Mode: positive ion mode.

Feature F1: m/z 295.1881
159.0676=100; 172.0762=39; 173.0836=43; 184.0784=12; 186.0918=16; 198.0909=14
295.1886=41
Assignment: No confident match or formula. Retention 703 s.

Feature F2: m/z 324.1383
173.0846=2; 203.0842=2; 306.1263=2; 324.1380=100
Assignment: Tentative composition C23H18NO+. Retention 744 s.
Assigned peaks: 324.1380 C23H18NO+ precursor; 306.1263 C23H16N+ (H2O lost); 173.0846 C11H11NO+•

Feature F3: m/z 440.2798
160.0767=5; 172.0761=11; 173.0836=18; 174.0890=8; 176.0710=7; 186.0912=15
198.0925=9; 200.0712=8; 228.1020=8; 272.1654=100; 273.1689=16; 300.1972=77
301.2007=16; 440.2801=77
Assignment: [M+H]+ of C27H37NO4, probably CCN(CC)c1ccc(C(C2=C(O)CC(C)(C)CC2=O)C2C(=O)CC(C)(C)CC2=O)cc1. Retention 823 s.
Candidates for C27H37NO4 [M+H]+, with the chance of each: CCN(CC)c1ccc(C(C2=C(O)CC(C)(C)CC2=O)C2C(=O)CC(C)(C)CC2=O)cc1, p=75%; other, p=25%
Assigned peaks: 440.2801 C27H38NO4+ precursor; 300.1972 C19H26NO2+; 272.1654 C17H22NO2+; 228.1020 C14H14NO2+; 200.0712 C12H10NO2+; 198.0925 C13H12NO+; 186.0912 C12H12NO+; 176.0710 C10H10NO2+; 173.0836 C11H11NO+•; 172.0761 C11H10NO+; 160.0767 C10H10NO+

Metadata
Source: Burkholderia thailandensis
MS platform: impact II
Material: bacterial culture extract
Accession: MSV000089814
